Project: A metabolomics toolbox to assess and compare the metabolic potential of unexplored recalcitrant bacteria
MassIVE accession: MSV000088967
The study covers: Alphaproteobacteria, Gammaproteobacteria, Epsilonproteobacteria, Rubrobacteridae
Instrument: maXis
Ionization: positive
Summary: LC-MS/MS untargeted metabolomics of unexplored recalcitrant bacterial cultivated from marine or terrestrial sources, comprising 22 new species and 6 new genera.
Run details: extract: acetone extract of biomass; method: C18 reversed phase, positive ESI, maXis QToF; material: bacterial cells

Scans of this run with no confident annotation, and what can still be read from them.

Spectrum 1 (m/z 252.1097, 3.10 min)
tall [> 40 %] at m/z 136.0617 [C5H6N5+ (C5H8O3 lost)].
medium [10–40 %] at m/z 119.0350 [C5H3N4+ (C5H11NO3 lost)], 216.9407, 234.9512.
short [≤ 10 %] at m/z 117.0549 [C5H9O3+ (C5H5N5 lost)], 137.0637, 198.9311, 208.9262.
Result: [M+H]+ of C10H13N5O3; best candidate, uncertain: Deoxyadenosine, Nc1ncnc2c1ncn2C1CC(O)C(CO)O1.
Chance of each structure for C10H13N5O3 [M+H]+: 0.53 Deoxyadenosine, Nc1ncnc2c1ncn2C1CC(O)C(CO)O1; 0.05 5'-deoxyadenosine, CC1OC(n2cnc3c(N)ncnc32)C(O)C1O; 0.42 something else

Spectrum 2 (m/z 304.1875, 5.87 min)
tall [> 40 %] at m/z 159.1131 [C7H15N2O2+ (C6H11NO3 lost)].
medium [10–40 %] at m/z 72.0806 [C4H10N+], 160.1162, 187.1077 [C8H15N2O3+ (C5H11NO2 lost)].
short [≤ 10 %] at m/z 60.0441 [C2H6NO+].
Result: [M+H]+ of C13H25N3O5; a weak lead is Ser-Val-Val, CC(C)C(NC(=O)C(NC(=O)C(N)CO)C(C)C)C(=O)O or something close to it.
Chance of each structure for C13H25N3O5 [M+H]+: 0.65 Ser-Val-Val, CC(C)C(NC(=O)C(NC(=O)C(N)CO)C(C)C)C(=O)O; 0.35 something else

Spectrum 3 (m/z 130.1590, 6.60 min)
tall [> 40 %] at m/z 130.1591 [C8H20N+ precursor].
medium [10–40 %] at m/z 74.0964 [C4H12N+ (C4H8 lost)].
short [≤ 10 %] at m/z 88.9815.
Result: Ion formula C8H20N+; adduct and structure open. Likely class: Organonitrogen compounds.

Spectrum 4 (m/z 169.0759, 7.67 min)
tall [> 40 %] at m/z 169.0758 [C11H9N2+ precursor].
medium [10–40 %] at m/z 115.0541 [C9H7+ (C2H2N2 lost)].
short [≤ 10 %] at m/z 84.9597, 89.0384 [C7H5+ (C4H4N2 lost)], 116.0569, 130.0065, 140.0490 [C10H6N+ (CH3N lost)], 141.0573, 142.0643 [C10H8N+ (HCN lost)].
Result: [M+H]+ of C11H8N2; best candidate, uncertain: Norharman, c1ccc2c(c1)[nH]c1cnccc12. Likely class: Indoles and derivatives.
Chance of each structure for C11H8N2 [M+H]+: 0.59 Norharman, c1ccc2c(c1)[nH]c1cnccc12; 0.05 5-Carboline, c1ccc2c(c1)[nH]c1ccncc12; 0.36 something else

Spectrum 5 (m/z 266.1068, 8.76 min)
tall [> 40 %] at m/z 182.0495 [C6H8N5S+ (C5H8O lost)].
medium [10–40 %] at m/z 134.0460 [C5H4N5+ (C6H12OS lost)], 248.0968 [C11H14N5S+ (H2O lost)], 266.1078 [C11H16N5OS+ precursor].
short [≤ 10 %] at m/z 107.0348 [C4H3N4+ (C7H13NOS lost)], 109.0514, 149.9998, 183.0517, 184.0453, 231.0701 [C11H11N4S+ (H2O + NH3 lost)].
Result: [M+H]+ of C11H15N5OS, probably CSc1nc(NCC=C(C)CO)c2[nH]cnc2n1. Likely class: Imidazopyrimidines.
Chance of each structure for C11H15N5OS [M+H]+: 0.72 CSc1nc(NCC=C(C)CO)c2[nH]cnc2n1; 0.28 something else

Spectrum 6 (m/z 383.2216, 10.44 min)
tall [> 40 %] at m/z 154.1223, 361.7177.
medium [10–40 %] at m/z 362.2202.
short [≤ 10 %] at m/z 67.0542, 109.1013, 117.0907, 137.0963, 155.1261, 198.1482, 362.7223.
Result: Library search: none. No formula scored well. By mass alone: 109.1013 C8H13+, 67.0542 C5H7+.

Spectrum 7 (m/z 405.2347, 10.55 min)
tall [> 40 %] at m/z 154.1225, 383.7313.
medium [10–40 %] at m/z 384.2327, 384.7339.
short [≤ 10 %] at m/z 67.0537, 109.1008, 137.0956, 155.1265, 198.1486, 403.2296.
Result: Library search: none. No formula scored well. By mass alone: 109.1008 C8H13+, 67.0537 C5H7+.

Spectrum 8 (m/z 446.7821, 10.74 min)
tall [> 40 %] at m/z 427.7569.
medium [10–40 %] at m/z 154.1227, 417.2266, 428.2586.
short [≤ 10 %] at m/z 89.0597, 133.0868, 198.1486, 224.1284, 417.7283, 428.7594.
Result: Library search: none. No formula scored well. By mass alone: 133.0868 C6H13O3+, 89.0597 C4H9O2+.
